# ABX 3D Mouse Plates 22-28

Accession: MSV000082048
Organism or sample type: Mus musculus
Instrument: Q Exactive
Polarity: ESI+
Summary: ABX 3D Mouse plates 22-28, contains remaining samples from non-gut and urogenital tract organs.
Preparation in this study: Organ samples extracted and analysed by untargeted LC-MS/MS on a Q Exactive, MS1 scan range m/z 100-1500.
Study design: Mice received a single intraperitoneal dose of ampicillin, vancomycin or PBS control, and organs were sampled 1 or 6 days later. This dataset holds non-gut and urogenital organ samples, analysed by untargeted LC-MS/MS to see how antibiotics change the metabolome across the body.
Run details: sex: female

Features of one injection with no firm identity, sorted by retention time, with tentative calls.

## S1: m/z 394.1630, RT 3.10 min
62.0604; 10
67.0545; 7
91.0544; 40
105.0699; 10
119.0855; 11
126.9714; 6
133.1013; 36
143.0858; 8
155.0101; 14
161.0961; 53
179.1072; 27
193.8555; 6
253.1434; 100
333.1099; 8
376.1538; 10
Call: Ranked ion formulas (unconfirmed): C16H29NO8P+ 0.52; C21H25NNaO5+ 0.31. If right, neutral C16H28NO8P, [M+H]+. Under C16H29NO8P+: fragments: 376.1538 C16H27NO7P+, 333.1099 C14H22O7P+, 253.1434 C14H21O4+, 179.1072 C11H15O2+, 161.0961 C11H13O+, 155.0101 C3H8O5P+, 143.0858 C11H11+, 133.1013 C10H13+, 119.0855 C9H11+, 105.0699 C8H9+, 91.0544 C7H7+, 67.0545 C5H7+, 62.0604 C2H8NO+. Neutral losses: C2H8NO4P to 253.1434.

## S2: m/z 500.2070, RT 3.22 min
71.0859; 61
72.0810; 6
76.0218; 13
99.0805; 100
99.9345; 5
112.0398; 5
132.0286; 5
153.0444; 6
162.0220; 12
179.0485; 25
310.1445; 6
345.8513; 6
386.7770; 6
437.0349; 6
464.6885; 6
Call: Ranked ion formulas (unconfirmed): C22H34N3O8S+ 0.09. Fragments with one fitting formula: 112.0398 C5H6NO2+, 99.0805 C6H11O+, 72.0810 C4H10N+, 71.0859 C5H11+.

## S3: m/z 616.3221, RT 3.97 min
66.0402; 5
86.0967; 30 [C5H12N+]
104.1070; 100 [C5H14NO+]
109.0713; 6
184.0736; 13
319.7057; 7
433.2571; 8
557.2497; 9 [C25H43NaO10P+ loss of C3H9N]
Call: Tentative composition C28H52NNaO10P+. This ion alone may not settle the call.
